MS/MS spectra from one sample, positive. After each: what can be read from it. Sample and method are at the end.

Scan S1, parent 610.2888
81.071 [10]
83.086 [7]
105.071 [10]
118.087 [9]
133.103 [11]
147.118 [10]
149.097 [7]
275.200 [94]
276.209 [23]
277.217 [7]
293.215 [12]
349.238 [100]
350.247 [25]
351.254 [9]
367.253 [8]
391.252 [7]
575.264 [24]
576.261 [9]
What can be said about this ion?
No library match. Formula: undetermined. Small ions: 83.086 C6H11+, 81.071 C6H9+. It comes off at 225 s.

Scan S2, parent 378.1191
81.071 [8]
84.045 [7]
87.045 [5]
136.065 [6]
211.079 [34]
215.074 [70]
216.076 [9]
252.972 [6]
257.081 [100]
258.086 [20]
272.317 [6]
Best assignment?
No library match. Formula: undetermined. Small ions: 84.045 C4H6NO+, 81.071 C6H9+. It comes off at 201 s.

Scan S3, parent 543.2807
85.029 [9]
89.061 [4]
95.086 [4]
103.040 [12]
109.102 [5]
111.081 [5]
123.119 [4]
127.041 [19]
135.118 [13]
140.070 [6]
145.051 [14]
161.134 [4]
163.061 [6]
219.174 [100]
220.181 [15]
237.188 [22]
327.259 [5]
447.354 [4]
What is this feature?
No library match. Formula: undetermined. Mass differences fit C12H20O10 to 219.174. Small ions: 103.040 C4H7O3+, 85.029 C4H5O2+. It comes off at 188 s.

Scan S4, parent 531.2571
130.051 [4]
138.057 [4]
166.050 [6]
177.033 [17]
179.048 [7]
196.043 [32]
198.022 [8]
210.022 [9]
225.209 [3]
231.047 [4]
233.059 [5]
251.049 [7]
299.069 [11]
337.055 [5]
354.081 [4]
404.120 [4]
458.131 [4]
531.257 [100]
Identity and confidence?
The ion is C28H36N4NaO5+. Another ion of the same compound would help confirm this. It comes off at 89 s.

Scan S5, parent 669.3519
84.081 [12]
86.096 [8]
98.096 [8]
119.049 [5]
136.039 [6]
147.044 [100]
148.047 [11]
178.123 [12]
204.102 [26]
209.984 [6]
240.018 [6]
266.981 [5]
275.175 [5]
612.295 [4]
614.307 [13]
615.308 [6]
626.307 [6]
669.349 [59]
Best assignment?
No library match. Formula: undetermined. Small ions: 98.096 C6H12N+, 86.096 C5H12N+, 84.081 C5H10N+. It comes off at 127 s.

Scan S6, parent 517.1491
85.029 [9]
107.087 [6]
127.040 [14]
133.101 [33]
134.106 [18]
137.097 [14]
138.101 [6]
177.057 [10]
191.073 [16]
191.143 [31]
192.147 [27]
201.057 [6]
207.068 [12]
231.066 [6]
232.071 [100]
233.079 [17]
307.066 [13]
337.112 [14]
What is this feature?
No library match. Formula: undetermined. Small ions: 133.101 C10H13+, 85.029 C4H5O2+. It comes off at 180 s.

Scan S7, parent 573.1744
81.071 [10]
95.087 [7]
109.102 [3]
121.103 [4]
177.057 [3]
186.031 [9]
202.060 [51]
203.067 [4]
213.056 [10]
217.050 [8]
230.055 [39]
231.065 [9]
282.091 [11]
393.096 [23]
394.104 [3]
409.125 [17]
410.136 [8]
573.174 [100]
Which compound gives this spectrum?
C30H30NaO10+; most likely C30H30O10 as [M+Na]+. No structure assigned. It comes off at 249 s.
Assigned peaks: 573.174: precursor; 409.125: C21H22NaO7+; 231.065: C13H11O4+; 230.055: C11H11NaO4+•; 217.050: C12H9O4+; 213.056: C13H9O3+; 203.067: C10H12NaO3+; 202.060: C10H11NaO3+•; 186.031: C11H6O3+•; 109.102: C8H13+; 81.071: C6H9+

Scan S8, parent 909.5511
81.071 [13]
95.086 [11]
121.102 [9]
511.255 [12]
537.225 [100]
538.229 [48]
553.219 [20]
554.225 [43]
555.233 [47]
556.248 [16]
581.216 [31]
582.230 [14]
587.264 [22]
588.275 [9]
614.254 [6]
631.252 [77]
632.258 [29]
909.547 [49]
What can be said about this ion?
Ion formula probably C55H74N4NaO6+. It comes off at 420 s.
Assigned peaks: 909.547: precursor; 581.216: C34H30N4NaO4+; 555.233: C30H34N3NaO6+•; 554.225: C30H33N3NaO6+; 95.086: C7H11+; 81.071: C6H9+

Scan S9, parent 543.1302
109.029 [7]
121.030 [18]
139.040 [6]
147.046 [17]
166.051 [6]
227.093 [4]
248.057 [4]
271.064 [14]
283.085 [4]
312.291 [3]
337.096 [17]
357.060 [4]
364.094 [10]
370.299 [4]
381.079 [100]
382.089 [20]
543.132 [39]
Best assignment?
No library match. Formula: undetermined. Mass differences fit C6H10O5 to 381.079. Small ions: 109.029 C6H5O2+. It comes off at 112 s.

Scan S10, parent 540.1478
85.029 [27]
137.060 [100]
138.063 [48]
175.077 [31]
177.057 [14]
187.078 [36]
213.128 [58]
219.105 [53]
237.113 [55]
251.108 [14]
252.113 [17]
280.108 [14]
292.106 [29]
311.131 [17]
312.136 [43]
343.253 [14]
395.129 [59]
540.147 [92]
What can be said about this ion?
C25H27NNaO11+; most likely C25H27NO11 as [M+Na]+. No structure assigned. Likely class: Organooxygen compounds. Another ion of the same compound would help confirm this. It comes off at 159 s.
Assigned peaks: 540.147: precursor; 312.136: C20H19NNaO+; 311.131: C22H17NO+•; 292.106: C17H17NaO3+•; 280.108: C16H17NaO3+•; 252.113: C15H17NaO2+•; 251.108: C17H15O2+; 237.113: C13H17O4+; 219.105: C16H13N+•; 213.128: C15H17O+; 177.057: C13H7N+•; 137.060: C8H9O2+; 85.029: C4H5O2+

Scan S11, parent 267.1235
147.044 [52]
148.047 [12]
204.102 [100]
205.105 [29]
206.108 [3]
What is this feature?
C14H20NO2S+; most likely C14H20NO2S as [M]+. No structure assigned. What was isolated is the M+1 isotope of that ion. It comes off at 78 s.

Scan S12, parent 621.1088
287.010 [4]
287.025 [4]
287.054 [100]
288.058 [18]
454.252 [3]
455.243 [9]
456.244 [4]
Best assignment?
C27H25O17+; most likely C27H25O17 as [M]+. No structure assigned. Likely class: Flavonoids. It comes off at 211 s.
Assigned peaks: 287.054: C15H11O6+; 287.025: C7H11O12+
Ranked candidates for C27H25O17 [M]+: Cyanidin 3-(3'',6''-dimalonylglucoside), O=C(O)CC(=O)OCC1OC(Oc2cc3c(O)cc(O)cc3[o+]c2-c2ccc(O)c(O)c2)C(O)C(OC(=O)CC(=O)O)C1O 9%; O=C(O)CC(=O)OC1OC(CO)C(Oc2cc3c(O)cc(O)cc3[o+]c2-c2ccc(O)c(O)c2)C(O)C1OC(=O)CC(=O)O 7%; other 84%

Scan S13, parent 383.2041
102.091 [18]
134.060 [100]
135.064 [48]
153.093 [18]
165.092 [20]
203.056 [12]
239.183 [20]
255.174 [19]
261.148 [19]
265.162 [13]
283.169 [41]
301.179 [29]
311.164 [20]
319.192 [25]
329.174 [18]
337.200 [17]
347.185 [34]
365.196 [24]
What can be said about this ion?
C20H31O7+; most likely C20H30O7 as [M+H]+. No structure assigned. It comes off at 136 s.
Assigned peaks: 365.196: C20H29O6+; 347.185: C20H27O5+; 337.200: C19H29O5+; 329.174: C20H25O4+; 319.192: C19H27O4+; 311.164: C20H23O3+; 301.179: C19H25O3+; 283.169: C19H23O2+; 261.148: C16H21O3+; 255.174: C18H23O+; 203.056: C8H11O6+; 165.092: C10H13O2+

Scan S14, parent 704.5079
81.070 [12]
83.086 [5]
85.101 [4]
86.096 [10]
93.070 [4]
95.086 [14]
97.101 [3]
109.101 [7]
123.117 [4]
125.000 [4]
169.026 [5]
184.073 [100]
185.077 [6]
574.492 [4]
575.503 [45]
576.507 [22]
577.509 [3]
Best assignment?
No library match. Candidate ion formulas, none certain: C39H71NNaO8+ (96% of fragment height). Small ions: 109.101 C8H13+, 95.086 C7H11+, 86.096 C5H12N+, 81.070 C6H9+. It comes off at 326 s.

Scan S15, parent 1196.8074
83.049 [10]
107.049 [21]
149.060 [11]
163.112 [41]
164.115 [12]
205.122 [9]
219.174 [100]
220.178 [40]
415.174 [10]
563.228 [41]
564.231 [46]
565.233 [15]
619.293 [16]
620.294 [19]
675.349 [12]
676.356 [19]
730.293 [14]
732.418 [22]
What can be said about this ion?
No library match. Formula: undetermined. Small ions: 163.112 C11H15O+, 83.049 C5H7O+. It comes off at 408 s.

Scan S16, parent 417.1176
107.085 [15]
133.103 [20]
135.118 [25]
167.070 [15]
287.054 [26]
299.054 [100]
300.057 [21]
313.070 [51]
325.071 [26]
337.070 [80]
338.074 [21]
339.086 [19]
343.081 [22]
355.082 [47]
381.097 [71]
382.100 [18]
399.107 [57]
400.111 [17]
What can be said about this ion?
[M+H]+ of C21H20O9; a weak lead is CC1OC(c2c(O)cc(O)c3c(=O)cc(-c4ccc(O)c(O)c4)oc23)CC(O)C1O or something close to it. Likely class: Flavonoids. It comes off at 203 s.
Assigned peaks: 399.107: C21H19O8+; 381.097: C21H17O7+; 355.082: C19H15O7+; 343.081: C18H15O7+; 339.086: C19H15O6+; 337.070: C19H13O6+; 325.071: C18H13O6+; 313.070: C17H13O6+; 299.054: C16H11O6+; 287.054: C15H11O6+; 167.070: C9H11O3+; 107.085: C8H11+
Ranked candidates for C21H20O9 [M+H]+: CC1OC(c2c(O)cc(O)c3c(=O)cc(-c4ccc(O)c(O)c4)oc23)CC(O)C1O 13%; CC1OC(c2c(O)cc3oc(-c4ccc(O)c(O)c4)cc(=O)c3c2O)CC(O)C1O 4%; other 83%

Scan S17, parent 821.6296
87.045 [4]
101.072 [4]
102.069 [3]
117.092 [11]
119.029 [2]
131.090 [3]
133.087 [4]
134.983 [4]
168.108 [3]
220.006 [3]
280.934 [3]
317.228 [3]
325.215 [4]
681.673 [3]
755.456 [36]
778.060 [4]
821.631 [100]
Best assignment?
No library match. Formula: undetermined. Small ions: 101.072 C4H9N2O+, 87.045 C4H7O2+. It comes off at 402 s.

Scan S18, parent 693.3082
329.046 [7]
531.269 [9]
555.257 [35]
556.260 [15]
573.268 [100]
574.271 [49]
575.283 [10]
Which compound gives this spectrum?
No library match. Candidate ion formulas, none certain: C30H49N2O16+ (84% of fragment height). It comes off at 93 s.

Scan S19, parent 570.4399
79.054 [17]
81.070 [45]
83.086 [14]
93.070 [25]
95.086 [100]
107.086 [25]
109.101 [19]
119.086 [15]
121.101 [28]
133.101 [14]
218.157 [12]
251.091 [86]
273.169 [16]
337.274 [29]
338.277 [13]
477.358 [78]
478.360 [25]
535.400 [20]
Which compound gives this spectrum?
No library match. Formula: undetermined. Small ions: 133.101 C10H13+, 121.101 C9H13+, 119.086 C9H11+, 109.101 C8H13+, 107.086 C8H11+, 95.086 C7H11+, 93.070 C7H9+, 83.086 C6H11+, 81.070 C6H9+, 79.054 C6H7+. It comes off at 349 s.

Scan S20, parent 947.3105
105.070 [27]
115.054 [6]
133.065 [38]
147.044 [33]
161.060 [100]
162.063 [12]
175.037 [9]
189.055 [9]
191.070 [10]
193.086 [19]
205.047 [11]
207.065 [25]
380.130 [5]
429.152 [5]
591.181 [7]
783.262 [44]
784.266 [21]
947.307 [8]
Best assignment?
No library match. Formula: undetermined. Small ions: 115.054 C9H7+, 105.070 C8H9+. It comes off at 284 s.

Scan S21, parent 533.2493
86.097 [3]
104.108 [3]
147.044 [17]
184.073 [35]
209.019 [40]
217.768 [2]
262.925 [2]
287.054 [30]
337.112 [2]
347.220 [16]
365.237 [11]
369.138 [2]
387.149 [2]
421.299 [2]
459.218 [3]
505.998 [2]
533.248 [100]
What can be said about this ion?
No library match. Formula: undetermined. Small ions: 104.108 C5H14NO+, 86.097 C5H12N+. It comes off at 267 s.

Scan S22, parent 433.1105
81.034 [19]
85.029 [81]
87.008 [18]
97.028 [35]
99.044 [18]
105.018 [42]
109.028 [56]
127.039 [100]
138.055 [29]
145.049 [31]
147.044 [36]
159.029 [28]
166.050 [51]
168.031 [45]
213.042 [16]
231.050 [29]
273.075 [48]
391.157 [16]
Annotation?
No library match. Candidate ion formulas, none certain: C16H21N2O12+ (94% of fragment height). Small ions: 127.039 C6H7O3+, 109.028 C6H5O2+, 105.018 C3H5O4+, 99.044 C5H7O2+, 97.028 C5H5O2+, 87.008 C3H3O3+, 85.029 C4H5O2+, 81.034 C5H5O+. It comes off at 100 s.

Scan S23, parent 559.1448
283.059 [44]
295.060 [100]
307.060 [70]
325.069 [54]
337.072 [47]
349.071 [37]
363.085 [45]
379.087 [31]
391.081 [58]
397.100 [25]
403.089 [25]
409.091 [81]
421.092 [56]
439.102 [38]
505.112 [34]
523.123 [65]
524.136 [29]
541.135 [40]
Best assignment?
Ion formula probably C27H27O13+. It comes off at 201 s.
Assigned peaks: 541.135: C27H25O12+; 523.123: C27H23O11+; 505.112: C27H21O10+; 439.102: C23H19O9+; 421.092: C23H17O8+; 409.091: C22H17O8+; 403.089: C16H19O12+; 391.081: C22H15O7+; 379.087: C14H19O12+; 363.085: C21H15O6+; 349.071: C20H13O6+; 337.072: C19H13O6+; 325.069: C18H13O6+; 307.060: C18H11O5+; 295.060: C17H11O5+; 283.059: C16H11O5+
Ranked candidates for C27H30O15 [M+H-2H2O]+: Vicenin 2, O=c1cc(-c2ccc(O)cc2)oc2c(C3OC(CO)C(O)C(O)C3O)c(O)c(C3OC(CO)C(O)C(O)C3O)c(O)c12 8%; O=c1c(-c2ccc(O)cc2)coc2c(C3OC(CO)C(O)C(O)C3O)c(O)c(C3OC(CO)C(O)C(O)C3O)c(O)c12 7%; other 85%

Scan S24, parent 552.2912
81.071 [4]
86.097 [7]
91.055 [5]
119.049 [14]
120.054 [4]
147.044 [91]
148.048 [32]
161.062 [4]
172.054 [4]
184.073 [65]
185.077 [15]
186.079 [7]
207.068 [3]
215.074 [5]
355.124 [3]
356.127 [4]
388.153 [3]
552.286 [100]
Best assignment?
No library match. Formula: undetermined. Small ions: 91.055 C7H7+, 86.097 C5H12N+. It comes off at 248 s.

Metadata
Organism: Zea mays
Mass spectrometer: Q-Exactive
Preparation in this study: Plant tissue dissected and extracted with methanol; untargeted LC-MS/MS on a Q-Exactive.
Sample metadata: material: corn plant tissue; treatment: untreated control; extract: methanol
Study: Corn-Bacillus Interaction V
Tags: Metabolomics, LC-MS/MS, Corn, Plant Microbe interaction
